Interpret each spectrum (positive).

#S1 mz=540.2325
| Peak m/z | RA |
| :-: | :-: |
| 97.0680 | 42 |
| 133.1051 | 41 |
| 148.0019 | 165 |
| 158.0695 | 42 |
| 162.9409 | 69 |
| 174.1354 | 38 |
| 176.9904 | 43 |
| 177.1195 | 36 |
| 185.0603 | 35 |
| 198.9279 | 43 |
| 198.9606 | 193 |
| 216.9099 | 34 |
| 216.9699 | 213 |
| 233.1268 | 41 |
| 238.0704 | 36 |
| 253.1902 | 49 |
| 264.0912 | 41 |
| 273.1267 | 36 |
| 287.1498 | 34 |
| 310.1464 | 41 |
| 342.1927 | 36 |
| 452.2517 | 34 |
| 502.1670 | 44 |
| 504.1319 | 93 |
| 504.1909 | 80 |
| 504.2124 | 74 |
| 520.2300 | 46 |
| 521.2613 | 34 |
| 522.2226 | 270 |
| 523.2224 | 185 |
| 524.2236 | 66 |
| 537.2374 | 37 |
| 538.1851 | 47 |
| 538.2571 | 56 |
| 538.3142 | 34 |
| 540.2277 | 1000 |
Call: Losses from the precursor: H2O to 522.2226, 2 H2O to 504.2124. Formula candidates: C24H40NNaO9P+ 0.48. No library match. Retention 252 s.

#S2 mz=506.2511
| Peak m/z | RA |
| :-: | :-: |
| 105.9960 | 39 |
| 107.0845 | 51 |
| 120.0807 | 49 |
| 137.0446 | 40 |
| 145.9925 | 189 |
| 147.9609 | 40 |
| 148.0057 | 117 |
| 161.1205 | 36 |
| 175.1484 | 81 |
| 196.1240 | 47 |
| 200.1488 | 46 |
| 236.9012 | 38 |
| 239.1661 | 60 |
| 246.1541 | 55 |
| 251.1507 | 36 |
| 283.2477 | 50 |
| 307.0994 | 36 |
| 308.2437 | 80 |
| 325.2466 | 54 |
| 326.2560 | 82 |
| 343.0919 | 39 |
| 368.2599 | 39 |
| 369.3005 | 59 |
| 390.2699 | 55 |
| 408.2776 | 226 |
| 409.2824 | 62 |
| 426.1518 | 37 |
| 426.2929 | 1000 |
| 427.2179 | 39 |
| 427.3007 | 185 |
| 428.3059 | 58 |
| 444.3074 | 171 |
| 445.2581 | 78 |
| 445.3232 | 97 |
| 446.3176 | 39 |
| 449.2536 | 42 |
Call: Losses from the precursor: SO3 to 426.2929. Fragments with one fitting formula: 107.0845 C8H11+. No formula scored well. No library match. Retention 251 s.

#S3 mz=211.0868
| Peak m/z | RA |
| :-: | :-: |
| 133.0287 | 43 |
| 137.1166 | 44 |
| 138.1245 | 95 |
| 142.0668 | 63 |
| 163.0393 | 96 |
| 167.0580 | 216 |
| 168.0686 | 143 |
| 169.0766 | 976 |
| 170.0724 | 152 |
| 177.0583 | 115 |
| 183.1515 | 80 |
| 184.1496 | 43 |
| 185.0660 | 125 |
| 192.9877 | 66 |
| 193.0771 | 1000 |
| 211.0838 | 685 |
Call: Losses from the precursor: H2O to 193.0771, C2H2O to 169.0766. Formula candidates: C11H16O2P+ 0.18; C12H16ClO+ 0.15. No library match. Retention 271 s.

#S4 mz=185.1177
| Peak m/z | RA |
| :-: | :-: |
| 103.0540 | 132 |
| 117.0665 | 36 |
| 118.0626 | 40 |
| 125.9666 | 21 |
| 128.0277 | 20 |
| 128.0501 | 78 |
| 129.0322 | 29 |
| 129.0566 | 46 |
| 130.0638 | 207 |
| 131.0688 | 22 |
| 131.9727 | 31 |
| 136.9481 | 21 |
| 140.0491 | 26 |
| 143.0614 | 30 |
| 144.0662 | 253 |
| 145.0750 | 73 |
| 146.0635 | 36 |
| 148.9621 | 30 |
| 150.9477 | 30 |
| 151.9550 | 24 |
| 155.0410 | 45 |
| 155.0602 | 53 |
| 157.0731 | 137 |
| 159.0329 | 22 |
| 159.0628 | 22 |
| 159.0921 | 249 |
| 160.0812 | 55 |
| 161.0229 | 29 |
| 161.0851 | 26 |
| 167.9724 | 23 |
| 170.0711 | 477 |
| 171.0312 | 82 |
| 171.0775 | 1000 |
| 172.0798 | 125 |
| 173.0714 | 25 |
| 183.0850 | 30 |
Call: No formula scored well. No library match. Retention 222 s.

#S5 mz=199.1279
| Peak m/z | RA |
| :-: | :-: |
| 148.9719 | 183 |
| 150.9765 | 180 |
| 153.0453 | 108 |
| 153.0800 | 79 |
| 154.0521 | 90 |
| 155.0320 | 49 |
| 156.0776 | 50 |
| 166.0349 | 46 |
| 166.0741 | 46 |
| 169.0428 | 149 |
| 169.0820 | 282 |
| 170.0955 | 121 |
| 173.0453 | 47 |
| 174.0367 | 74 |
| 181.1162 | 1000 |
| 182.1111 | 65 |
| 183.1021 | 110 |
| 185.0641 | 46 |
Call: Losses from the precursor: H2O to 181.1162. No formula scored well. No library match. Retention 731 s.

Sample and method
Source given for the study: animalia
MS platform: maXis
Preparation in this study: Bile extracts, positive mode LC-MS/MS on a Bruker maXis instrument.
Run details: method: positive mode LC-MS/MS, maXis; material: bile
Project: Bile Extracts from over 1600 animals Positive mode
